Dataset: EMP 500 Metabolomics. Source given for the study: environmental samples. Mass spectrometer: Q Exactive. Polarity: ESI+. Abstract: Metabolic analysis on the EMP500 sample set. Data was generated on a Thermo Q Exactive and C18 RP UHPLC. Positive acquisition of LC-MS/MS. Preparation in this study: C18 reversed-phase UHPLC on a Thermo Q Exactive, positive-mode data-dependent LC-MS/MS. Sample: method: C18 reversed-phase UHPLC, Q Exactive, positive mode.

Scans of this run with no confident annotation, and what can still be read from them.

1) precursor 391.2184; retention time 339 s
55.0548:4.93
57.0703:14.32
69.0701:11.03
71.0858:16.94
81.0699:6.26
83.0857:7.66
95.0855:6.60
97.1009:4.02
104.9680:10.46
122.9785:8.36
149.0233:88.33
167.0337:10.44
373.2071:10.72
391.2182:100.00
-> Mass differences fit H2O to 373.2071. Low-mass fragments fit 95.0855 C7H11+, 83.0857 C6H11+, 81.0699 C6H9+, 71.0858 C5H11+, 69.0701 C5H9+, 57.0703 C4H9+, 55.0548 C4H7+. No confident formula. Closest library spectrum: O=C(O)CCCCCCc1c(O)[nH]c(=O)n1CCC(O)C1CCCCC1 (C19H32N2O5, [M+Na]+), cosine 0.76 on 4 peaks; too weak to name it.

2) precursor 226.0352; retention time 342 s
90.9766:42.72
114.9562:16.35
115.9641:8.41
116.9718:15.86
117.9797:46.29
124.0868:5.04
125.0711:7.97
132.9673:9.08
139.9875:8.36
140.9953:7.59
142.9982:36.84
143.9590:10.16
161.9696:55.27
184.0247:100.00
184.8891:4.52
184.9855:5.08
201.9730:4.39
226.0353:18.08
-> Reads as inorganic or metal-containing ion. A better scan would help confirm this.

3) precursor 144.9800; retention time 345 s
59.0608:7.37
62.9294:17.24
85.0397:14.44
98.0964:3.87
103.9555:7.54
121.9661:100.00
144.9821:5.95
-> Reads as inorganic or metal-containing ion. A better scan would help confirm this.

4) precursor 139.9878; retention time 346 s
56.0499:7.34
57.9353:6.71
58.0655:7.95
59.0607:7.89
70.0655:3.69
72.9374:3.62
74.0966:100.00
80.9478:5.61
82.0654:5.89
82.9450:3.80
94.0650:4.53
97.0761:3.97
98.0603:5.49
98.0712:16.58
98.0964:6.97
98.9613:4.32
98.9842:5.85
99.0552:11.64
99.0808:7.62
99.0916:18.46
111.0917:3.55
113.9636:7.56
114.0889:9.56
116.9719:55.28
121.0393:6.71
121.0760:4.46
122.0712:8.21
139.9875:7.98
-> No confident formula. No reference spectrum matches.

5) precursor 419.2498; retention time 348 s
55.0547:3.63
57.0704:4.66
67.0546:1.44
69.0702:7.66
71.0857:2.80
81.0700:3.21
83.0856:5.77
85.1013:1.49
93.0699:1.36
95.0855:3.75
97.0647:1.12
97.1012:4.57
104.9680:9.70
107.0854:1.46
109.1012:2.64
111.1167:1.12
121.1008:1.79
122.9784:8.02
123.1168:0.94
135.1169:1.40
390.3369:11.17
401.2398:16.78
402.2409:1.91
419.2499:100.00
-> Mass differences fit H2O to 401.2398. Low-mass fragments fit 135.1169 C10H15+, 123.1168 C9H15+, 121.1008 C9H13+, 111.1167 C8H15+, 109.1012 C8H13+, 107.0854 C8H11+, 97.1012 C7H13+, 97.0647 C6H9O+, 95.0855 C7H11+, 93.0699 C7H9+, 85.1013 C6H13+, 83.0856 C6H11+, 81.0700 C6H9+, 71.0857 C5H11+, 69.0702 C5H9+, 67.0546 C5H7+, 57.0704 C4H9+, 55.0547 C4H7+. No confident formula. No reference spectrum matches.

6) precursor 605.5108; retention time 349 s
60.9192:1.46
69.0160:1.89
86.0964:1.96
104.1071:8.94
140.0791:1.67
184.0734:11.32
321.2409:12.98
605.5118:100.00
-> Low-mass fragments fit 104.1071 C5H14NO+, 86.0964 C5H12N+. Often a marker: 104.1071 (choline); isomers are possible. No confident formula. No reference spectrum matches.

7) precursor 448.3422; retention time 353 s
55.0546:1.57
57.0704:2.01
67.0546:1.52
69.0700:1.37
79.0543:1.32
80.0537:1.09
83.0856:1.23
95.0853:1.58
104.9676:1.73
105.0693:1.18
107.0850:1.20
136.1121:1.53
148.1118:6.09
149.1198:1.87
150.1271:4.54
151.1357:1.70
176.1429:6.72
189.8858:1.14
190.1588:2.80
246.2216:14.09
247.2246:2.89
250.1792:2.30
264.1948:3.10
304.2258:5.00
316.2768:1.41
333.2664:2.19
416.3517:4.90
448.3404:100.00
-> Ion formula probably C27H46NO4+.
Fragment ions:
- m/z 448.3404 precursor
- m/z 333.2664 C21H35NO2+•
- m/z 316.2768 C22H36O+•
- m/z 304.2258 C19H30NO2+
- m/z 264.1948 C16H26NO2+
- m/z 250.1792 C15H24NO2+
- m/z 246.2216 C17H28N+
- m/z 190.1588 C13H20N+
- m/z 176.1429 C12H18N+
- m/z 150.1271 C10H16N+
- m/z 149.1198 C10H15N+•
- m/z 148.1118 C10H14N+
- m/z 136.1121 C9H14N+
- m/z 107.0850 C8H11+
- m/z 105.0693 C8H9+
- m/z 95.0853 C7H11+
- m/z 83.0856 C6H11+
- m/z 79.0543 C6H7+
- m/z 69.0700 C5H9+
- m/z 67.0546 C5H7+
- m/z 57.0704 C4H9+
- m/z 55.0546 C4H7+

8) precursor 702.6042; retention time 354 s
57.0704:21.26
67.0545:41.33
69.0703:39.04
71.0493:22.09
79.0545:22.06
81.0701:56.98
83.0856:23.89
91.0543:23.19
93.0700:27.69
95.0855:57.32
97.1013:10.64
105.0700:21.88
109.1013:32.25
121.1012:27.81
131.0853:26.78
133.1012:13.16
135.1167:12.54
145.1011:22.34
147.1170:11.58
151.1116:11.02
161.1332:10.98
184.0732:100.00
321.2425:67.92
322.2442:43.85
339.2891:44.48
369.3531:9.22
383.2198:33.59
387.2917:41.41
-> Low-mass fragments fit 161.1332 C12H17+, 147.1170 C11H15+, 145.1011 C11H13+, 135.1167 C10H15+, 133.1012 C10H13+, 131.0853 C10H11+, 121.1012 C9H13+, 109.1013 C8H13+, 105.0700 C8H9+, 97.1013 C7H13+, 95.0855 C7H11+, 93.0700 C7H9+, 91.0543 C7H7+, 83.0856 C6H11+, 81.0701 C6H9+, 79.0545 C6H7+, 71.0493 C4H7O+, 69.0703 C5H9+, 67.0545 C5H7+, 57.0704 C4H9+. Often a marker: 91.0543 (benzyl or tropylium); isomers are possible. No confident formula. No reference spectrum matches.
